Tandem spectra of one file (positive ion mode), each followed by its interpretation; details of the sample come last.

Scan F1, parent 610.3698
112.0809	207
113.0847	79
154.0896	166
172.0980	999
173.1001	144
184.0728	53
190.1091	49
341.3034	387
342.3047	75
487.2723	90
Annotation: Best ion formula, uncertain: C29H57NO10P+. A better scan would help confirm this. Eluted at 437 s.

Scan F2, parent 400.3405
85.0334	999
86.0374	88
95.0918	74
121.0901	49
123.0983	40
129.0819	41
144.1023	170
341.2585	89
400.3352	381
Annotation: Best ion formula, uncertain: C23H46NO4+. Much of the strong signal is not assigned to this ion. Eluted at 441 s.

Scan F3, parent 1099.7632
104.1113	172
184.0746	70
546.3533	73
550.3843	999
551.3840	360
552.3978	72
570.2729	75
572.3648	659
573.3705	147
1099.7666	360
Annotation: Composition C56H113N2O14P2+; not identified further. Another ion of the same compound would help confirm this. Much of the strong signal is not assigned to this ion. Eluted at 441 s.

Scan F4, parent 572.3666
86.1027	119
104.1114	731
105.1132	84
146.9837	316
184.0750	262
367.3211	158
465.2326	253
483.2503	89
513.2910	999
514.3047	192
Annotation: A weak lead: LPC 20:1, C28H56NO7P, [M+Na]+. A better scan would help confirm this. (p = 0.60). Eluted at 443 s.
Assigned peaks: 513.2910 = C25H47NaO7P+ (loss of C3H9N) | 367.3211 = C23H43O3+ | 146.9837 = C4H4O4P+

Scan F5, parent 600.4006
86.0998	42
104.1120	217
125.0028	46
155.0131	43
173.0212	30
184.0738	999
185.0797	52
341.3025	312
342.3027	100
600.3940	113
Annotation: Composition C32H59NO7P+; not identified further. A better scan would help confirm this. Eluted at 443 s.

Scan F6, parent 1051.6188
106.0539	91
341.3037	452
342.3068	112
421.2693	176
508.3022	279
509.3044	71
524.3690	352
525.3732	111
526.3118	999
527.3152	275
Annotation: Best ion formula, uncertain: C48H97N2O18P2+. Much of the strong signal is not assigned to this ion. Eluted at 444 s.

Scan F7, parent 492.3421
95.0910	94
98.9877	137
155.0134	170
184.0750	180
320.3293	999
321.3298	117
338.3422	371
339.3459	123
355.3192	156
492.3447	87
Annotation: Probably LPE O-20:2, C25H50NO6P, as [M+H]+. (p = 0.84). Eluted at 449 s.
Assigned peaks: 492.3447 = C25H51NO6P+ precursor | 355.3192 = C22H43O3+ | 338.3422 = C22H44NO+ | 320.3293 = C22H42N+

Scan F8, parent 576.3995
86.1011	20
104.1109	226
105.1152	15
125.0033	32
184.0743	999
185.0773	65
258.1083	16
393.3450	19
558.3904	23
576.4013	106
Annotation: Probably LPC 22:2 or its isomer PC O-22:2, C30H58NO7P, as [M+H]+. (p = 0.82). Eluted at 451 s.

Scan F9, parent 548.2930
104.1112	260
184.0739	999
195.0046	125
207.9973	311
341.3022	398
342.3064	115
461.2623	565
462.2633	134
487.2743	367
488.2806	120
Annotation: Composition C24H48NNaO9P+; not identified further. Eluted at 453 s.

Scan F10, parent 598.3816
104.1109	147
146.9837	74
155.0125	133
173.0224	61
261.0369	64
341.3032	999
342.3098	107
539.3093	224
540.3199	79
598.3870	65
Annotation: Probably LPC 22:2, C30H58NO7P, as [M+Na]+. A better scan would help confirm this. (p = 0.77). Eluted at 453 s.
Assigned peaks: 598.3870 = C30H58NNaO7P+ precursor | 539.3093 = C27H49NaO7P+ (loss of C3H9N) | 341.3032 = C21H41O3+ | 146.9837 = C4H4O4P+

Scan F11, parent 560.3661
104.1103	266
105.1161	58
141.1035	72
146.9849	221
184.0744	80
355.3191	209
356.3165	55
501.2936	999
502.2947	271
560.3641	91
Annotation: A weak lead: LPC 19:0, C27H56NO7P, [M+Na]+. (p = 0.55). Eluted at 454 s.
Assigned peaks: 560.3641 = C27H56NNaO7P+ precursor | 501.2936 = C24H47NaO7P+ (loss of C3H9N) | 356.3165 = C21H42NO3+ | 355.3191 = C22H43O3+

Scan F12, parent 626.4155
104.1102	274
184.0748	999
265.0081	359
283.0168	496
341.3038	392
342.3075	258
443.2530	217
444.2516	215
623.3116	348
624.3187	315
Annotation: Best ion formula, uncertain: C34H61NO7P+. Eluted at 456 s.

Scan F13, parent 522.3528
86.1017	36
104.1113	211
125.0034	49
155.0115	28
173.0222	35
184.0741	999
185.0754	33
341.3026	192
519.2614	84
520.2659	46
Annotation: Composition C26H53NO7P+; not identified further. Likely class: Glycerophospholipids. A better scan would help confirm this. (p = 0.97). Eluted at 459 s.
Assigned peaks: 341.3026 = C21H41O3+

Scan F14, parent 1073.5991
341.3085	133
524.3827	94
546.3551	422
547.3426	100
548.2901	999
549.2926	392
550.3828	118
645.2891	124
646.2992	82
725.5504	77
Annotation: Composition C48H96N2NaO18P2+; not identified further. Another ion of the same compound would help confirm this. Much of the strong signal is not assigned to this ion. Eluted at 459 s.

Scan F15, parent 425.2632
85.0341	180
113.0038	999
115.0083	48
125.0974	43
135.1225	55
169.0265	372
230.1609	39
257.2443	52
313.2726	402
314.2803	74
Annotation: Best ion formula, uncertain: C20H42O7P+. A better scan would help confirm this. Much of the strong signal is not assigned to this ion. Eluted at 460 s.

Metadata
Source: Mus musculus
Acquired on: maXis 4G
Study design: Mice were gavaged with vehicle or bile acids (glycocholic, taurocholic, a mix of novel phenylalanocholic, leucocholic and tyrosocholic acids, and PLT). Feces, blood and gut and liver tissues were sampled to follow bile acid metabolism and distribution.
This injection: material: colon; extract: methanol-water (7:3); treatment: glycocholic acid gavage
Study: Bile acids gavage experiment
Accession: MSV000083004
